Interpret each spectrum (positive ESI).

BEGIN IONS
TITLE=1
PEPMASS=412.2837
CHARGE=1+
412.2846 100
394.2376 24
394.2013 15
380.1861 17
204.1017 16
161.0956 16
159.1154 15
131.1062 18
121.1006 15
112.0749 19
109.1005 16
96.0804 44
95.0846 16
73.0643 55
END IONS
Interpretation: Tentative composition C26H38NO3+. tR 8.4 min.
Peaks: m/z 412.2846 C26H38NO3+ (precursor); m/z 204.1017 C12H14NO2+; m/z 161.0956 C11H13O+; m/z 159.1154 C12H15+; m/z 131.1062 C7H15O2+; m/z 121.1006 C9H13+; m/z 112.0749 C6H10NO+; m/z 109.1005 C8H13+; m/z 96.0804 C6H10N+; m/z 95.0846 C7H11+; m/z 73.0643 C4H9O+
Structure candidates for C26H37NO3 [M+H]+, most likely first: Dysolenticin J, CC1(C)C(O)CCC2(C)C3CCC4(C)C(C5=CC(=O)NC5=O)CCC4(C)C3=CCC12, p=19%; something else, p=81%

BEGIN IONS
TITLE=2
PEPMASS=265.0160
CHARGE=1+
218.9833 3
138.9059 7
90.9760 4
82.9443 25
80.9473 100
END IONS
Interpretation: Reads as inorganic or metal-containing ion. This scan alone may not settle the call. tR 0.6 min.

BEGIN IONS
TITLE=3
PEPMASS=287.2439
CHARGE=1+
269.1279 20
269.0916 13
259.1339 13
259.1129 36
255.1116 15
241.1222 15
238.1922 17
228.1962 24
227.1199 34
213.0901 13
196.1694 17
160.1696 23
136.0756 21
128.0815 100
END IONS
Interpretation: Ion formula C14H31N4O2+; adduct and structure open. This scan alone may not settle the call. tR 5.1 min.

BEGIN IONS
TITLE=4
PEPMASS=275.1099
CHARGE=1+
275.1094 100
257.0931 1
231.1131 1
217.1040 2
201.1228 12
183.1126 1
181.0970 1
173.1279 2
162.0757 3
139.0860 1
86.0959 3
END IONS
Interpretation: Small ions: 139.0860 C7H11N2O+, 86.0959 C5H12N+. Often a marker: 86.0959 (leucine or isoleucine immonium); isomers are possible. No confident formula. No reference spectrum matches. tR 1.8 min.

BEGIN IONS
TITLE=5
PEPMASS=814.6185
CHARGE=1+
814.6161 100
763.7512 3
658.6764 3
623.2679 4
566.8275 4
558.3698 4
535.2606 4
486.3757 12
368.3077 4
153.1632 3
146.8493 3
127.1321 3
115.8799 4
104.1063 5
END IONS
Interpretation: Small ions: 153.1632 C11H21+, 104.1063 C5H14NO+. Often a marker: 104.1063 (choline); isomers are possible. No confident formula. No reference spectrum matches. tR 13.7 min.

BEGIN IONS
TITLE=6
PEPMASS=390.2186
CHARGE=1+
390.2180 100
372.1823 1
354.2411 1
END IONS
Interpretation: Tentative composition C23H33ClNO2+. This scan alone may not settle the call. tR 6.6 min.
Peaks: m/z 390.2180 C23H33ClNO2+ (precursor); m/z 354.2411 C23H32NO2+ (HCl lost)

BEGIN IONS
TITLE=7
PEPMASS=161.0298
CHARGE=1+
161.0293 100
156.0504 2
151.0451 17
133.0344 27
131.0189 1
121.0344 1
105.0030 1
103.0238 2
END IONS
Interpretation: Likely magnesium adduct ion: MgC4H9O5+. This scan alone may not settle the call. tR 0.7 min.

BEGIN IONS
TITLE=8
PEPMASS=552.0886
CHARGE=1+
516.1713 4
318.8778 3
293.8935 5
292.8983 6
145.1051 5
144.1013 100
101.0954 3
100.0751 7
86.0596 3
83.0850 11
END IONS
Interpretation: Small ions: 144.1013 C7H14NO2+, 100.0751 C5H10NO+, 83.0850 C6H11+. No confident formula. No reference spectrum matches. tR 5.6 min.

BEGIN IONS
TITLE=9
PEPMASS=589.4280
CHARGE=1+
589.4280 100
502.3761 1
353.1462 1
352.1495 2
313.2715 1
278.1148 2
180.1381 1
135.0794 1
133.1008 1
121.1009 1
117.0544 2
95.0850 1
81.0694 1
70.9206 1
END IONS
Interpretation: Ion formula C30H62NaO9+; adduct and structure open. This ion alone may not settle the call. tR 10.5 min.

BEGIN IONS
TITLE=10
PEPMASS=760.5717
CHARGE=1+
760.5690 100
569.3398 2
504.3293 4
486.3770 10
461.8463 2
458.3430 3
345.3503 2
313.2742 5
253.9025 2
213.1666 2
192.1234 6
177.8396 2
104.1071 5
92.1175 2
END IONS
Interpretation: Tentative composition C45H78NO8+. This scan alone may not settle the call. tR 12.0 min.

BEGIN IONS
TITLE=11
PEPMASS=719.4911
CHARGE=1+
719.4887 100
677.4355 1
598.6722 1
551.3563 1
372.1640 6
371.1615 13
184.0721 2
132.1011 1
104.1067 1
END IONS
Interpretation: Small ions: 132.1011 C6H14NO2+, 104.1067 C5H14NO+. No confident formula. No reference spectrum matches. tR 10.0 min.

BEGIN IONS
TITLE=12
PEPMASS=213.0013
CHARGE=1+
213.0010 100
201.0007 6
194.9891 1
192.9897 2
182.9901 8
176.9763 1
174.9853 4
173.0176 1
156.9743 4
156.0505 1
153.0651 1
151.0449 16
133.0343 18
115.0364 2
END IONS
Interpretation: Neutral losses: CH2O to 182.9901, HPO3 to 133.0343. No confident formula. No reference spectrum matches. tR 0.7 min.

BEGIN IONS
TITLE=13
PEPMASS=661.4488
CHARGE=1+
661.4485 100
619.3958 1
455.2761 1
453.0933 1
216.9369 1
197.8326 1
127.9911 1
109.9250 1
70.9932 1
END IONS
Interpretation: Tentative composition C35H65O11+. This scan alone may not settle the call. tR 9.8 min.

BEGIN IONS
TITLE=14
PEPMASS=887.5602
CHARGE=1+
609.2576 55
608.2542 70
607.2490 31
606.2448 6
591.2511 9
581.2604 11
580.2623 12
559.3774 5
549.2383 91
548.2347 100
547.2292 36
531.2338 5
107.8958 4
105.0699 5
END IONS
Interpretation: Tentative composition C55H73N4O6+. What was isolated is the M+2 isotope of that ion. tR 11.8 min.

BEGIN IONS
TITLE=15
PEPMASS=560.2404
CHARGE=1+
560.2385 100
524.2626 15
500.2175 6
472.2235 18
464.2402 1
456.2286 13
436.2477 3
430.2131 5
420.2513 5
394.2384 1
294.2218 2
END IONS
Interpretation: Neutral losses: HCl to 524.2626, C2H4O2 to 500.2175. No confident formula. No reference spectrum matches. tR 7.5 min.

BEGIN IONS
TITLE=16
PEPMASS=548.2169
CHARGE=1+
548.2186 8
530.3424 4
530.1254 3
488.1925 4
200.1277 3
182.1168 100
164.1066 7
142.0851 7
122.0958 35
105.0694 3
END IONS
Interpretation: Small ions: 164.1066 C10H14NO+, 122.0958 C8H12N+. No confident formula. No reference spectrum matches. tR 6.9 min.

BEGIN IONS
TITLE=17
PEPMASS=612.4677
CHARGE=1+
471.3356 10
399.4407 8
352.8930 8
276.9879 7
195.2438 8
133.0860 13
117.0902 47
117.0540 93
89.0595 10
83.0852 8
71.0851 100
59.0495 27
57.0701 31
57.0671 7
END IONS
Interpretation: Ion C31H66NO10+, likely [M+NH4]+ of C31H62O10; structure open. tR 10.8 min.
Peaks: m/z 133.0860 C6H13O3+; m/z 117.0902 C6H13O2+; m/z 117.0540 C5H9O3+; m/z 89.0595 C4H9O2+; m/z 83.0852 C6H11+; m/z 71.0851 C5H11+; m/z 59.0495 C3H7O+; m/z 57.0701 C4H9+

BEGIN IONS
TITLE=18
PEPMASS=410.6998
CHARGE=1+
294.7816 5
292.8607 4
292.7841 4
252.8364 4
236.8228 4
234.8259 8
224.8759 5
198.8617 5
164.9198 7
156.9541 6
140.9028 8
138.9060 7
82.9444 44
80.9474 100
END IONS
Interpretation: Reads as inorganic or metal-containing ion. tR 0.6 min.

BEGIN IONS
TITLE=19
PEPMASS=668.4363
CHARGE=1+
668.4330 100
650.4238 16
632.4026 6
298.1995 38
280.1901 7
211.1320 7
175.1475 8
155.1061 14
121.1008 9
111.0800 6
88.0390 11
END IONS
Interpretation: Tentative composition C36H62NO10+. This scan alone may not settle the call. tR 6.7 min.
Peaks: m/z 668.4330 C36H62NO10+ (precursor); m/z 650.4238 C36H60NO9+ (H2O lost); m/z 298.1995 C16H28NO4+; m/z 280.1901 C16H26NO3+; m/z 211.1320 C12H19O3+; m/z 175.1475 C13H19+; m/z 155.1061 C9H15O2+; m/z 121.1008 C9H13+; m/z 111.0800 C7H11O+; m/z 88.0390 C3H6NO2+

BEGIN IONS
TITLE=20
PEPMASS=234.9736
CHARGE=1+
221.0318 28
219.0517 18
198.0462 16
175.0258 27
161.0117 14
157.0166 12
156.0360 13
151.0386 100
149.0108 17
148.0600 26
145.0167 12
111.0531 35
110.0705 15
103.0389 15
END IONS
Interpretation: No confident formula. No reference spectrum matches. tR 0.8 min.

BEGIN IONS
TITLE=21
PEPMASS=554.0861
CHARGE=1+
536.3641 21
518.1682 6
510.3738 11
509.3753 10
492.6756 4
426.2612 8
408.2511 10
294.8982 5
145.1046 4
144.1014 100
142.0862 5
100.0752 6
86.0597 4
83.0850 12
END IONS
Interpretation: Small ions: 144.1014 C7H14NO2+, 100.0752 C5H10NO+, 83.0850 C6H11+. No confident formula. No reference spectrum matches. tR 5.6 min.

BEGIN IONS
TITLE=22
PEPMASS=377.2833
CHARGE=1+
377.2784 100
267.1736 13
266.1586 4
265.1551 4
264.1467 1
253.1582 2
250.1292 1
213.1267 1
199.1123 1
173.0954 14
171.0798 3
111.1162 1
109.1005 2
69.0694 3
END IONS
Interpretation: Small ions: 111.1162 C8H15+, 109.1005 C8H13+, 69.0694 C5H9+. No confident formula. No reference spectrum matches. tR 11.5 min.

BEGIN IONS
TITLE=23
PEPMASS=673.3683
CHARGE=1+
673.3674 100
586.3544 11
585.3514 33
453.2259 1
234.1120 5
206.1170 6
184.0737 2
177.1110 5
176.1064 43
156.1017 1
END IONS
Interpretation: Tentative formulas, best first: C36H53N2O10+ 0.21. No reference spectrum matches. tR 6.1 min.

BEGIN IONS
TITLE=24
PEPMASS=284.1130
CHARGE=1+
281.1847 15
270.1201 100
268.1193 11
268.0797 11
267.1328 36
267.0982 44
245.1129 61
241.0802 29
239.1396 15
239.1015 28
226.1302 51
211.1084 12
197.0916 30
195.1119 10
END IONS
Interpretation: Tentative composition C13H18NO6+. This scan alone may not settle the call. Some main peaks are unassigned, so the spectrum may be mixed. tR 1.3 min.

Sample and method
Source given for the study: environmental samples
Mass spectrometer: LTQ Orbitrap Elite
Sample: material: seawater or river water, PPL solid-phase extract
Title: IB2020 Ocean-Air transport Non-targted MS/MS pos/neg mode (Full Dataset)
